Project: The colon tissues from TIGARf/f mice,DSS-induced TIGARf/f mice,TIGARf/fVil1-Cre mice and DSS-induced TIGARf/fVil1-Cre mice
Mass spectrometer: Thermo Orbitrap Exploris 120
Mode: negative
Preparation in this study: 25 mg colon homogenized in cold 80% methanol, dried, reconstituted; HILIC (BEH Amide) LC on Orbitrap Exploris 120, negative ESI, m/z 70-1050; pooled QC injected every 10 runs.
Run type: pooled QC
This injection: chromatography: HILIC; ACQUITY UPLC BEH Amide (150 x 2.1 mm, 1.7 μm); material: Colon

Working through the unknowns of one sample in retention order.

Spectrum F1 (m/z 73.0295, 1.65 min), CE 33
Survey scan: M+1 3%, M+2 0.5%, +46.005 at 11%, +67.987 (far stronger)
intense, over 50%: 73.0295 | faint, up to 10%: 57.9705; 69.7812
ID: Composition C3H5O2-; not identified further. May be an in-source fragment.

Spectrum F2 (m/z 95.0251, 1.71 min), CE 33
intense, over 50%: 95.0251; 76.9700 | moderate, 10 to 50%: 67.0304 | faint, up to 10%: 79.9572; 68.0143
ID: Ion C4H3N2O-, likely [M-H]- of C4H4N2O; structure open. The spectrum may be mixed.

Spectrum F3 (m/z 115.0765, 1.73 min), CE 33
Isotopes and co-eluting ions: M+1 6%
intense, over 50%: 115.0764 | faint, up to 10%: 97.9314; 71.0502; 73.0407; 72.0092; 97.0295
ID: Ion C6H11O2-, likely [M-H]- of C6H12O2; structure open.

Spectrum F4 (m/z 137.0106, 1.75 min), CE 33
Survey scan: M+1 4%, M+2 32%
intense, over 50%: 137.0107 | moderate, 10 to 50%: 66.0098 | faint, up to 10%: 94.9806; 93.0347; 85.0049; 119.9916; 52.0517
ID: Best ion formula, uncertain: C4HN4O2-.

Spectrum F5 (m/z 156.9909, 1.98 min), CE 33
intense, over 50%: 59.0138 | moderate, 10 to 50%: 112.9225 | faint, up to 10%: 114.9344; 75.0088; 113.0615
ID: Precursor loses H3PO4 to 59.0138. By mass alone: 75.0088 C2H3O3-, 59.0138 C2H3O2-. No formula scored well. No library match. The spectrum may be mixed.

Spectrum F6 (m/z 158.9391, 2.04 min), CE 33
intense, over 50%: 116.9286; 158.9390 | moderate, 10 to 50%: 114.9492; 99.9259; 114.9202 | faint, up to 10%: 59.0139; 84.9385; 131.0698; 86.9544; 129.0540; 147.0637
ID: Reads as inorganic or metal-containing ion.

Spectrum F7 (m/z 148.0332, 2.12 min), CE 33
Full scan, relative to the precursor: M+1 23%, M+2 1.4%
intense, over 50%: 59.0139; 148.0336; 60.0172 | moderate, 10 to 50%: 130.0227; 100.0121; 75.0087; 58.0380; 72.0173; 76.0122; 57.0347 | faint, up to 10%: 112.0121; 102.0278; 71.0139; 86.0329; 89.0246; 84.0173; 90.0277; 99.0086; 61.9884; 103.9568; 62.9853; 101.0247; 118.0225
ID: Best ion formula, uncertain: C5H7O5-. The selected precursor is its M+1 isotope peak.

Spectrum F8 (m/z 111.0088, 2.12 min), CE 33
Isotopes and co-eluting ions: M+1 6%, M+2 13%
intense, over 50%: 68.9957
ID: Composition C5H3O3-; not identified further. Another ion of the same compound would help confirm this. Some main peaks are unassigned, so the spectrum may be mixed.

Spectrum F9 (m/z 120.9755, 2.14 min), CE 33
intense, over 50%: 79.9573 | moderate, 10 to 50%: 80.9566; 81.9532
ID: Reads as inorganic or metal-containing ion. The spectrum may be mixed.

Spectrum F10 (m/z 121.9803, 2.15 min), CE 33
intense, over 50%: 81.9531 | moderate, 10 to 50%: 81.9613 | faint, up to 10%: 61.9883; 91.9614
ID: Reads as inorganic or metal-containing ion. The spectrum may be mixed.

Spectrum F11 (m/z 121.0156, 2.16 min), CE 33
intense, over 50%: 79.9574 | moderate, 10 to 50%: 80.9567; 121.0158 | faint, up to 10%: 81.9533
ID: Reads as inorganic or metal-containing ion. The spectrum may be mixed.

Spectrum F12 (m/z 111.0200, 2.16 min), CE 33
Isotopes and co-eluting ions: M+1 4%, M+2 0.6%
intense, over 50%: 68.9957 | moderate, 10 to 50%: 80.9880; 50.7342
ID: Composition C4H3N2O2-; not identified further. A better scan would help confirm this. Some main peaks are unassigned, so the spectrum may be mixed.

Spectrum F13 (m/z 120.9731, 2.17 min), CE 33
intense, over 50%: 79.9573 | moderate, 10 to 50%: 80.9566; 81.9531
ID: Reads as inorganic or metal-containing ion. The spectrum may be mixed.

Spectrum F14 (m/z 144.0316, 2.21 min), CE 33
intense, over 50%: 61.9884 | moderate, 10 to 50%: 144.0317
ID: Best ion formula, uncertain: C6H2N5-. The spectrum may be mixed.

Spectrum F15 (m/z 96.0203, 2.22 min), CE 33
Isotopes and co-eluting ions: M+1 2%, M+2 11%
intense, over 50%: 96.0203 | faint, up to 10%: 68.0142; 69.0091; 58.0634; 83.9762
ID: Ion C3H2N3O-, likely [M-H]- of C3H3N3O; structure open.

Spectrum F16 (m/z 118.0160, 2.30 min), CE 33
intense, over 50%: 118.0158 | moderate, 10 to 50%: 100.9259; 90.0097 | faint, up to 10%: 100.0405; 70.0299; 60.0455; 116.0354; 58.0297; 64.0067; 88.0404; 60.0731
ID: By mass alone: 70.0299 C3H4NO-, 58.0297 C2H4NO-. No formula scored well. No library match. The spectrum may be mixed.

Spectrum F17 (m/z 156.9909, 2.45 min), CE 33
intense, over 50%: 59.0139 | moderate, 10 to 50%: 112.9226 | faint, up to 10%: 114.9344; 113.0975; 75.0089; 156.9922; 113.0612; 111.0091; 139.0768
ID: Precursor loses H3PO4 to 59.0139. By mass alone: 59.0139 C2H3O2-. No formula scored well. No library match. The spectrum may be mixed.

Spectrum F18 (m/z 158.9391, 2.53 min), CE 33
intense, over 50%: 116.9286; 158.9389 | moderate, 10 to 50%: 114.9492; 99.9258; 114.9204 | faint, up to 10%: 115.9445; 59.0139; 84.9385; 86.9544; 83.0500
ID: Reads as inorganic or metal-containing ion.

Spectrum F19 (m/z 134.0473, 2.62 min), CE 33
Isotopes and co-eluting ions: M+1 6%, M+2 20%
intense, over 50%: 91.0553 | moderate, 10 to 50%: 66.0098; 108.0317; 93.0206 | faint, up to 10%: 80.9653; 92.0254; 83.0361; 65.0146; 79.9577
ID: Ion C5H4N5-, likely [M-H]- of C5H5N5; structure open. Some main peaks are unassigned, so the spectrum may be mixed.
